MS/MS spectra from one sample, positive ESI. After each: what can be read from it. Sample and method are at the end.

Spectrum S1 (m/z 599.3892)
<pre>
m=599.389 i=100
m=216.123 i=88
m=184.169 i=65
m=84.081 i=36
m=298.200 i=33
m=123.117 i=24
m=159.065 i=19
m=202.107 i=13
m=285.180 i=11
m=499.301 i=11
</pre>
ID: Best ion formula, uncertain: C31H55N2O9+. tR 2.0 min.
Peak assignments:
- 599.389 C31H55N2O9+ (precursor)
- 499.301 C25H43N2O8+
- 298.200 C16H28NO4+
- 285.180 C14H25N2O4+
- 216.123 C10H18NO4+
- 202.107 C9H16NO4+
- 184.169 C11H22NO+
- 159.065 C7H11O4+
- 123.117 C9H15+
- 84.081 C5H10N+

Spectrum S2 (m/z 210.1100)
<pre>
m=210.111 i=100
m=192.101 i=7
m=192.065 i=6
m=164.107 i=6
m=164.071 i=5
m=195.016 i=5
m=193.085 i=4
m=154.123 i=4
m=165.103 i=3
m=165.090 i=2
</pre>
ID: Best ion formula, uncertain: C9H17NNaO3+. This ion alone may not settle the call. tR 2.0 min.

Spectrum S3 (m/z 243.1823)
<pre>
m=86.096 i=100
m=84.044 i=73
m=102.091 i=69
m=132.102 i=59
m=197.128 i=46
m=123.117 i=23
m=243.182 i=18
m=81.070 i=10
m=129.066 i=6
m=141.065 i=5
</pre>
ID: Small ions: 141.065 C6H9N2O2+, 132.102 C6H14NO2+, 129.066 C5H9N2O2+, 123.117 C9H15+, 102.091 C5H12NO+, 86.096 C5H12N+, 84.044 C4H6NO+, 81.070 C6H9+. Possible markers: 86.096 (leucine or isoleucine immonium), 84.044 (glutamate or glutamine fragment). Tentative formulas, best first: C11H23N4O2+ (88% of fragment height). tR 1.9 min.

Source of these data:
Organism: Homo sapiens
Instrument: Q Exactive
Sample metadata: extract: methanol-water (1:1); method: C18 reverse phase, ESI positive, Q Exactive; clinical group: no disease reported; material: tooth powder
Dataset: phase2 1000 teeth
Accession: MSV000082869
